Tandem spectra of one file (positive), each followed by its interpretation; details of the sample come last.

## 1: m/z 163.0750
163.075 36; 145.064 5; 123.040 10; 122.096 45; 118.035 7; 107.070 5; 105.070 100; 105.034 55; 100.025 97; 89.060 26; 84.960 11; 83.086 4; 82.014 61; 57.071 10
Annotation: Small ions: 105.070 C8H9+, 89.060 C4H9O2+. No confident formula. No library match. RT 29.2 min.

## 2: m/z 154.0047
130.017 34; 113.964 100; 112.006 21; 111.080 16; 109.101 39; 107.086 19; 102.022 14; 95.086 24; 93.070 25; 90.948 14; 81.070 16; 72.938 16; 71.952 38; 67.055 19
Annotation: No confident formula. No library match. RT 29.4 min.

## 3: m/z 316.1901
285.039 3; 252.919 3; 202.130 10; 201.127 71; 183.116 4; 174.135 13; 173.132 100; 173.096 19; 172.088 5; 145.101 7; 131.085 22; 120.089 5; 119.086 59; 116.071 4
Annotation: Small ions: 173.132 C13H17+, 145.101 C11H13+, 131.085 C10H11+, 119.086 C9H11+. No confident formula. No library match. RT 29.2 min.

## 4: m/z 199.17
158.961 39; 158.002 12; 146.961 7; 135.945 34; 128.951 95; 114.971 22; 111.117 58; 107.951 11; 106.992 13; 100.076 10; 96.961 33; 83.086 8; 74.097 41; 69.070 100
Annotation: Small ions: 111.117 C8H15+. No confident formula. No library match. RT 29.5 min.

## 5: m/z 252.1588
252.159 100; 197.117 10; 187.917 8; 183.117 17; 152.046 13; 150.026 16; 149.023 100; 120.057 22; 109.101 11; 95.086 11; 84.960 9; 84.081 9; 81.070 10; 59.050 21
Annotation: Small ions: 109.101 C8H13+, 95.086 C7H11+. No confident formula. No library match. RT 29.2 min.

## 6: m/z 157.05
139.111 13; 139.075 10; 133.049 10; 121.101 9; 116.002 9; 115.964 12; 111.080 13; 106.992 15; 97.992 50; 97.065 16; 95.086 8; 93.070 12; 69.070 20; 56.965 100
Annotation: Small ions: 97.065 C6H9O+. No confident formula. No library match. RT 29.3 min.

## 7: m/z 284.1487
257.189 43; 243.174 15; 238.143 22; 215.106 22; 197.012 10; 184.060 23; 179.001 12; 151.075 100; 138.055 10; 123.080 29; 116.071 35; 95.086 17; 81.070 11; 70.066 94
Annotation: Small ions: 138.055 C7H8NO2+, 123.080 C8H11O+, 116.071 C5H10NO2+, 95.086 C7H11+. No confident formula. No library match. RT 29.4 min.

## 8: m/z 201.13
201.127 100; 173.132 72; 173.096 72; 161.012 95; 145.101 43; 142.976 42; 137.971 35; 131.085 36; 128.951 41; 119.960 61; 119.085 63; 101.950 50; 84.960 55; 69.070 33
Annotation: No confident formula. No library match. RT 29.5 min.

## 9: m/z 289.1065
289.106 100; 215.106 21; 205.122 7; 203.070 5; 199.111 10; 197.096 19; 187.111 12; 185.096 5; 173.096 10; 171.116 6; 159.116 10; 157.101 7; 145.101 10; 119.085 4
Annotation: Small ions: 171.116 C13H15+, 159.116 C12H15+, 157.101 C12H13+, 145.101 C11H13+, 119.085 C9H11+. No confident formula. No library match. RT 29.2 min.

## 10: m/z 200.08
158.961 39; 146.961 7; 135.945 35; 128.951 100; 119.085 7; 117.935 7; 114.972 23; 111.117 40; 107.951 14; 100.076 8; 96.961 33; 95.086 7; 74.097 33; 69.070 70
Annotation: Small ions: 95.086 C7H11+. No confident formula. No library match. RT 29.2 min.

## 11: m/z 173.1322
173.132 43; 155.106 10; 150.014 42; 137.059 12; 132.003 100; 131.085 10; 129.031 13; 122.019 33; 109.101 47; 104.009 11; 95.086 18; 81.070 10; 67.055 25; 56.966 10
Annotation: Small ions: 131.085 C10H11+, 109.101 C8H13+, 95.086 C7H11+. No confident formula. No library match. RT 29.2 min.

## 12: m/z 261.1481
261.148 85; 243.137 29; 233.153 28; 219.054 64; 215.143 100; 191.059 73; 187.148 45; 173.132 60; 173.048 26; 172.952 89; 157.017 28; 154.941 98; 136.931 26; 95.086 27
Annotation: Small ions: 173.132 C13H17+, 95.086 C7H11+. No confident formula. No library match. RT 29.4 min.

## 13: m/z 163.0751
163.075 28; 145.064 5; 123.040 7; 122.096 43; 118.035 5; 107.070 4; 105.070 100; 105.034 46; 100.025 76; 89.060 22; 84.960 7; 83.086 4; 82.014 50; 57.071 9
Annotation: Small ions: 105.070 C8H9+, 89.060 C4H9O2+. No confident formula. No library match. RT 29.6 min.

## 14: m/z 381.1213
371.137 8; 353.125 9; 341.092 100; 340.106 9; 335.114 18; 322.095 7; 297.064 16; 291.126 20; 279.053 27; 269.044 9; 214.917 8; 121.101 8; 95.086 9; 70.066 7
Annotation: Small ions: 95.086 C7H11+. No confident formula. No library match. RT 29.5 min.

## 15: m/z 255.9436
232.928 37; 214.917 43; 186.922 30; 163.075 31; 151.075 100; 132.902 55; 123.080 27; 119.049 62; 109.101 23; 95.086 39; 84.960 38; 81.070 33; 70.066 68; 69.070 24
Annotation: No confident formula. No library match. RT 29.5 min.

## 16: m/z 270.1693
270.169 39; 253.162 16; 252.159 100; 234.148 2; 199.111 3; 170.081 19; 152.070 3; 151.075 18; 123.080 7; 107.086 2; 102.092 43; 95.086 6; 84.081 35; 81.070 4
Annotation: Small ions: 170.081 C8H12NO3+, 123.080 C8H11O+, 102.092 C5H12NO+, 95.086 C7H11+. No confident formula. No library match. RT 29.3 min.

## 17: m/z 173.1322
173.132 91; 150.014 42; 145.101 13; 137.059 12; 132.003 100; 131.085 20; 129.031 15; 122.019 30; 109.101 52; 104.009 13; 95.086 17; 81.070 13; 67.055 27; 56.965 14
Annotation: Small ions: 145.101 C11H13+, 131.085 C10H11+, 95.086 C7H11+. No confident formula. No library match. RT 29.6 min.

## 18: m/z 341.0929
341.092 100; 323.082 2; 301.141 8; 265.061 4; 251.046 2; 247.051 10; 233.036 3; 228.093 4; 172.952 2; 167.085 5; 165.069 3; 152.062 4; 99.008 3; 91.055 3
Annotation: Small ions: 99.008 C4H3O3+, 91.055 C7H7+. No confident formula. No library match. RT 29.3 min.

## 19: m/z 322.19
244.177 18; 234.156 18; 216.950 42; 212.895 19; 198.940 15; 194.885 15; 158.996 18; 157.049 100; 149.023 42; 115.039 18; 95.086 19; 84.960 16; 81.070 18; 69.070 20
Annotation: Small ions: 115.039 C5H7O3+, 95.086 C7H11+, 81.070 C6H9+. No confident formula. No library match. RT 29.4 min.

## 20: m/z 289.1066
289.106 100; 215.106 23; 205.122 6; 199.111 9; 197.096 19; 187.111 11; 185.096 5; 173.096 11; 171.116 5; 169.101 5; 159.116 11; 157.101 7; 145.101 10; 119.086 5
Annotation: Small ions: 171.116 C13H15+, 169.101 C13H13+, 159.116 C12H15+, 157.101 C12H13+, 145.101 C11H13+, 119.086 C9H11+. No confident formula. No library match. RT 29.6 min.

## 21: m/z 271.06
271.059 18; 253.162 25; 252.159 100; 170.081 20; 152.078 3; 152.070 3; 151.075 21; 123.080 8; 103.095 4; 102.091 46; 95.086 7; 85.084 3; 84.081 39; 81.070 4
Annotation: Small ions: 102.091 C5H12NO+, 84.081 C5H10N+. No confident formula. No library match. RT 29.2 min.

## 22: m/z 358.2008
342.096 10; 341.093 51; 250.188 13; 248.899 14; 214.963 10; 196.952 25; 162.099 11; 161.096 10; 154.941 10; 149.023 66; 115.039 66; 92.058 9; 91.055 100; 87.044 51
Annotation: Small ions: 161.096 C11H13O+, 115.039 C5H7O3+, 91.055 C7H7+, 87.044 C4H7O2+. No confident formula. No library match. RT 29.2 min.

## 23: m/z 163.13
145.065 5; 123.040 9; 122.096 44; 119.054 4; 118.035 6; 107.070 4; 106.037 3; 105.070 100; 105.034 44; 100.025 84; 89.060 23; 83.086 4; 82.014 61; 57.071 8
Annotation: No confident formula. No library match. RT 29.5 min.

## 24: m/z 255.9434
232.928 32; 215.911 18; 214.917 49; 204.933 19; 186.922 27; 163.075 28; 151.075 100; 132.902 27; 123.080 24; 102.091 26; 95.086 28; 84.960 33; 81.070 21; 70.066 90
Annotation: No confident formula. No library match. RT 29.2 min.

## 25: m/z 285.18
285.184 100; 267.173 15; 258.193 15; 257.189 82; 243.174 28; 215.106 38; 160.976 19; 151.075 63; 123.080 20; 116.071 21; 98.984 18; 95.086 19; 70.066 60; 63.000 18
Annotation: Small ions: 123.080 C8H11O+, 116.071 C5H10NO2+, 95.086 C7H11+. No confident formula. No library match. RT 29.3 min.

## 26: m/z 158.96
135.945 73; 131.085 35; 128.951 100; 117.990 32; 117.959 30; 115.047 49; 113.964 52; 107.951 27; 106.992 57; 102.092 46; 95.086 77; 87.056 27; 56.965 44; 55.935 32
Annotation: No confident formula. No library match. RT 29.4 min.

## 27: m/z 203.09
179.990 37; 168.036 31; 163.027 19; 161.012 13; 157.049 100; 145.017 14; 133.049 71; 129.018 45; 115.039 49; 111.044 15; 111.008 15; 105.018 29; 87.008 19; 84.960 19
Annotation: Small ions: 157.049 C7H9O4+, 133.049 C5H9O4+, 129.018 C5H5O4+, 115.039 C5H7O3+, 111.044 C6H7O2+, 105.018 C3H5O4+, 87.008 C3H3O3+. No confident formula. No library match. RT 29.4 min.

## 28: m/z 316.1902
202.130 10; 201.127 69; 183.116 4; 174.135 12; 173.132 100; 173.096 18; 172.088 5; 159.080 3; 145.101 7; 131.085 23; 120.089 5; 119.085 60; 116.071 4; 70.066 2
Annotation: Small ions: 173.132 C13H17+, 145.101 C11H13+, 131.085 C10H11+, 119.085 C9H11+. No confident formula. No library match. RT 29.6 min.

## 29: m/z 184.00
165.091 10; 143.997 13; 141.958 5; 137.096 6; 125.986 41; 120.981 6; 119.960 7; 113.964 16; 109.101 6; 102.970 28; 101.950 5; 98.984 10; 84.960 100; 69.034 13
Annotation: No confident formula. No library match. RT 29.5 min.

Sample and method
Organism or sample type: Aspergillus wentii
Instrument: Q Exactive
Data set: FAC-MS A terreus
Accession: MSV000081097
